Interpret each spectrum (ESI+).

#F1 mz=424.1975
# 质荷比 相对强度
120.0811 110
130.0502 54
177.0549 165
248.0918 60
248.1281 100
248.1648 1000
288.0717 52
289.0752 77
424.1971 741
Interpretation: Neutral losses: C6H8O6 to 248.1648. Formula candidates: C21H30NO8+ 0.75. Under C21H30NO8+: peaks explained: 288.0717 C11H14NO8+, 248.1648 C15H22NO2+, 248.1281 C14H18NO3+, 248.0918 C13H14NO4+, 177.0549 C10H9O3+. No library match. Energy setting: 30.

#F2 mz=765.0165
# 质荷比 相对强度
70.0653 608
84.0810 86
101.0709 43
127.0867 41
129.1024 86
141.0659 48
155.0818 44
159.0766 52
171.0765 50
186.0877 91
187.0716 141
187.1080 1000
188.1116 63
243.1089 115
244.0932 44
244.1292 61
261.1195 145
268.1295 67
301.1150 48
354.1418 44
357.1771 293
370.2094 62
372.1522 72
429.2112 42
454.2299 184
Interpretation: Fragments with one fitting formula: 171.0765 C7H11N2O3+, 159.0766 C6H11N2O3+, 129.1024 C6H13N2O+, 84.0810 C5H10N+, 70.0653 C4H8N+. No confident formula. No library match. Energy setting: 30.

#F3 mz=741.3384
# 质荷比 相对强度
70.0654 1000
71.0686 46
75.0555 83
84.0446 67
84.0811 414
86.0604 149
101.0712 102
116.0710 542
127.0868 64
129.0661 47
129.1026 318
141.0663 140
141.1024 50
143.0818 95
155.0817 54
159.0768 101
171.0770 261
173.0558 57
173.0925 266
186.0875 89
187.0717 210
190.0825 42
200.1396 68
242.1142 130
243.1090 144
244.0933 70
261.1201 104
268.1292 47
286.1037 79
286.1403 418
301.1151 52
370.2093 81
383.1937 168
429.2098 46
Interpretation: Fragments with one fitting formula: 173.0925 C7H13N2O3+, 173.0558 C6H9N2O4+, 171.0770 C7H11N2O3+, 159.0768 C6H11N2O3+, 155.0817 C7H11N2O2+, 143.0818 C6H11N2O2+, 141.0663 C6H9N2O2+, 129.1026 C6H13N2O+, 127.0868 C6H11N2O+, 116.0710 C5H10NO2+, 101.0712 C4H9N2O+, 86.0604 C4H8NO+, 84.0811 C5H10N+, 84.0446 C4H6NO+, 75.0555 C2H7N2O+, 70.0654 C4H8N+. No confident formula. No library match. Energy setting: 40.

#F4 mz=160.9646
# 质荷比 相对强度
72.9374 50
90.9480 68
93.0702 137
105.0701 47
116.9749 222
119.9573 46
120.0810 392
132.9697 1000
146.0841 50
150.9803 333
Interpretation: Likely inorganic or metal-containing ion. Estimated probability 0.80. Energy setting: 25.

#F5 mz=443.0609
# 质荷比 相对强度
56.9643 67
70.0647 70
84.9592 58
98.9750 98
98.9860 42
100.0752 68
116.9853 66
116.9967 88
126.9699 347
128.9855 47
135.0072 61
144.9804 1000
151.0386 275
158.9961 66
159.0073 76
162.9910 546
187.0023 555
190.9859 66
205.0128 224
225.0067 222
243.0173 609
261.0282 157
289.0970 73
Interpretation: Tentative composition C21H15O11+. This scan alone may not settle the call. Some main peaks are unassigned, so the spectrum may be mixed. Energy setting: 50.

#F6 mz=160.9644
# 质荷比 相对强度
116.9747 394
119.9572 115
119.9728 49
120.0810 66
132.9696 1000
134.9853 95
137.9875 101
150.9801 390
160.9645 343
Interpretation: Likely inorganic or metal-containing ion. Estimated probability 0.80. Energy setting: 10.

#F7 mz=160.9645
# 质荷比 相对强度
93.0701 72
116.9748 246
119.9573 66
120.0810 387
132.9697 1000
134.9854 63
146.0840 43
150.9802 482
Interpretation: Likely inorganic or metal-containing ion. Estimated probability 0.80. Energy setting: 20.

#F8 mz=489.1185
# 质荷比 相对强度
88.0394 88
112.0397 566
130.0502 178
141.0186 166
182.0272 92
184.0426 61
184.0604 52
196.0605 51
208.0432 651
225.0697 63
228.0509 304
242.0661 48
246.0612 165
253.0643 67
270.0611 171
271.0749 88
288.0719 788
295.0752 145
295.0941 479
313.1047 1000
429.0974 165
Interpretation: Neutral losses: C2H4O2 to 429.0974. Fragments with one fitting formula: 141.0186 C6H5O4+, 130.0502 C5H8NO3+, 112.0397 C5H6NO2+, 88.0394 C3H6NO2+. No confident formula. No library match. Energy setting: 25.

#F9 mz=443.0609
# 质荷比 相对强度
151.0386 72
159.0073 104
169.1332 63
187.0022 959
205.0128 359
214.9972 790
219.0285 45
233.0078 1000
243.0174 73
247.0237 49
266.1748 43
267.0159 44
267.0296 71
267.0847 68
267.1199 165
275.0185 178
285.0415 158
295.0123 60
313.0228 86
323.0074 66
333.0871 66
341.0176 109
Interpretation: Tentative composition C21H15O11+. This scan alone may not settle the call. Estimated probability 0.87. Energy setting: 25.
Assigned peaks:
  151.0386: C8H7O3+
  219.0285: C11H7O5+
  247.0237: C12H7O6+
  275.0185: C13H7O7+

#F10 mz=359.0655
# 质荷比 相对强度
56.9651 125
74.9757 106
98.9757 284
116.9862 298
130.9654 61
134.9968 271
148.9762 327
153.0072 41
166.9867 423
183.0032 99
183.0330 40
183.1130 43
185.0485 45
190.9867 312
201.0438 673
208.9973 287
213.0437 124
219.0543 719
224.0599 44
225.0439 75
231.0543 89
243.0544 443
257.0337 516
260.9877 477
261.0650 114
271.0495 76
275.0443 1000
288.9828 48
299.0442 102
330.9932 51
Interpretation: Reads as calcium adduct ion (CaC13H19O9+). Estimated probability 0.82. Energy setting: 30.

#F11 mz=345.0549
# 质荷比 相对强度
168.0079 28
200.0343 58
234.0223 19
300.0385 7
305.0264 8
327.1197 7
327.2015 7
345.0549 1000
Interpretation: Formula candidates: C16H13N2O5S+ 0.11. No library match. Energy setting: 10.

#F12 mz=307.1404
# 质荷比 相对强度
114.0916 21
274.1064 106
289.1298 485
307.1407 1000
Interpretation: [M+H]+ of C14H18N4O4; best candidate, uncertain: Trimethoprim impurity c, COc1cc(C(O)c2cnc(N)nc2N)cc(OC)c1OC. Likely class: Phenol ethers. Estimated probability 0.51. Energy setting: 15.
Assigned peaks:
  114.0916: C6H12NO+
  274.1064: C13H14N4O3+•
  289.1298: C14H17N4O3+
  307.1407: precursor
Ranked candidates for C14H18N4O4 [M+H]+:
  Trimethoprim impurity c, COc1cc(C(O)c2cnc(N)nc2N)cc(OC)c1OC 0.51
  not listed 0.49

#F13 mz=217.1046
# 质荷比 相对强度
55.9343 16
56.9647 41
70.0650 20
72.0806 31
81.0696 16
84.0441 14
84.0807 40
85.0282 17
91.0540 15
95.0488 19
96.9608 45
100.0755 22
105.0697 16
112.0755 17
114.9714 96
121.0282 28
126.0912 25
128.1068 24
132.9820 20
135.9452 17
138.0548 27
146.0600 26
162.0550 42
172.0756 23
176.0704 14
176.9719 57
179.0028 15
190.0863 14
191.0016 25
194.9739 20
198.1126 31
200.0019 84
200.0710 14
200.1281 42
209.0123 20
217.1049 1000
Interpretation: Fragments with one fitting formula: 126.0912 C7H12NO+, 112.0755 C6H10NO+, 105.0697 C8H9+, 100.0755 C5H10NO+, 91.0540 C7H7+, 84.0807 C5H10N+, 84.0441 C4H6NO+, 81.0696 C6H9+, 72.0806 C4H10N+, 70.0650 C4H8N+. No confident formula. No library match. Energy setting: 30.

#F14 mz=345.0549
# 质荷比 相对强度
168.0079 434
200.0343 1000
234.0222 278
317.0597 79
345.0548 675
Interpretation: Formula candidates: C16H13N2O5S+ 0.20. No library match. Energy setting: 20.

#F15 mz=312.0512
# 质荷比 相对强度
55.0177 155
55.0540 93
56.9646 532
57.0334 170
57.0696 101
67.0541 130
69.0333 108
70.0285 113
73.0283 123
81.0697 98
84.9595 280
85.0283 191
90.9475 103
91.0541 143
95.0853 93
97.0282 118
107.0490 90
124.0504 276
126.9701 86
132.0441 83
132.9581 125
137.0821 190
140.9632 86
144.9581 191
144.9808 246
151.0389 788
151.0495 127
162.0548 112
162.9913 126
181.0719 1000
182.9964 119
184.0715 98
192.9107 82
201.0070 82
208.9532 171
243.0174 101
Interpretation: Ion C11H15NNaO6S+, likely [M+Na]+ of C11H15NO6S; structure open. Likely class: Carboxylic acids and derivatives. This scan alone may not settle the call. Estimated probability 0.92. Energy setting: 50.
Assigned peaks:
  55.0177: C3H3O+
  55.0540: C4H7+
  57.0334: C3H5O+
  57.0696: C4H9+
  67.0541: C5H7+
  69.0333: C4H5O+
  70.0285: C3H4NO+
  73.0283: C3H5O2+
  81.0697: C6H9+
  85.0283: C4H5O2+
  91.0541: C7H7+
  95.0853: C7H11+
  97.0282: C5H5O2+
  107.0490: C7H7O+
  126.9701: CH3O5S+
  132.0441: C8H6NO+
  144.9808: CH5O6S+
  151.0389: C8H7O3+
  162.0548: C9H8NO2+
  181.0719: C6H13O6+
  182.9964: C4H7O6S+

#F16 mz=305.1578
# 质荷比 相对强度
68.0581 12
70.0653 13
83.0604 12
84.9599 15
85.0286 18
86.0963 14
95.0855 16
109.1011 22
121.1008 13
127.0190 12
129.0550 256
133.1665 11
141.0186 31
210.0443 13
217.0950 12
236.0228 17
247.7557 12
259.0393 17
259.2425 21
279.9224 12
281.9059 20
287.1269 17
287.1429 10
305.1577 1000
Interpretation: Fragments with one fitting formula: 109.1011 C8H13+, 95.0855 C7H11+, 86.0963 C5H12N+, 85.0286 C4H5O2+, 70.0653 C4H8N+. No confident formula. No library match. Energy setting: 30.

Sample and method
Study organism: Homo sapiens
Data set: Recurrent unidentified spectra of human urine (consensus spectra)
